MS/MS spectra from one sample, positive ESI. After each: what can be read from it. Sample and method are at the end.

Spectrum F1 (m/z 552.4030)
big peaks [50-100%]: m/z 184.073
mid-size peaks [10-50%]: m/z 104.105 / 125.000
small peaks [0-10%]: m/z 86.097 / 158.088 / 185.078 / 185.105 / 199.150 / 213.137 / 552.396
C28H59NO7P+; most likely C28H58NO7P as [M+H]+. No structure assigned. Class: Glycerophospholipids. Confidence 0.94. Elutes at 5.3 min.
Annotated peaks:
86.097 = C5H12N+
125.000 = C2H6O4P+
184.073 = C5H15NO4P+
199.150 = C15H19+

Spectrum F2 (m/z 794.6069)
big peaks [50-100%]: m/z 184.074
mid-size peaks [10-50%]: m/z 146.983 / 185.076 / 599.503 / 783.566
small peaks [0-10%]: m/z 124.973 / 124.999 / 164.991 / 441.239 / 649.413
C46H85NO7P+; most likely C46H84NO7P as [M+H]+. No structure assigned. Confidence 0.91. Elutes at 6.3 min.
Annotated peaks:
184.074 = C5H15NO4P+
441.239 = C23H38O6P+
599.503 = C39H67O4+

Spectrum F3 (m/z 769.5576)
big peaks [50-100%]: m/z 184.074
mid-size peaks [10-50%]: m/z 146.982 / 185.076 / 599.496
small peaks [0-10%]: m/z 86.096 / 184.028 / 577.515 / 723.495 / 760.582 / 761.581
Ion formula probably C43H79NO8P+. Elutes at 6.9 min.

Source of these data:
Sample origin: Mus musculus
MS platform: impact
Run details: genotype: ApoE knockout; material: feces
Data set: ApoE-Knockout Mice Hypoxia Antibiotics
Repository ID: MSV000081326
